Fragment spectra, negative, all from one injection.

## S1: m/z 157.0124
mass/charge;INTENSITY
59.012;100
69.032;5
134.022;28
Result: Composition C5H2N4NaO-; not identified further. This ion alone may not settle the call.

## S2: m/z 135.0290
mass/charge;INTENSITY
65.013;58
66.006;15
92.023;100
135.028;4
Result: C5H3N4O-; most likely C5H4N4O as [M-H]-. No structure assigned. Some main peaks are unassigned, so the spectrum may be mixed.

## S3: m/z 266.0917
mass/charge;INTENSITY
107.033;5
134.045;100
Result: Likely Adenosine, Nc1ncnc2c1ncn2C1OC(CO)C(O)C1O (C10H13N5O4, [M-H]-).
Chance of each structure for C10H13N5O4 [M-H]-: Adenosine, Nc1ncnc2c1ncn2C1OC(CO)C(O)C1O: 0.78; other: 0.22
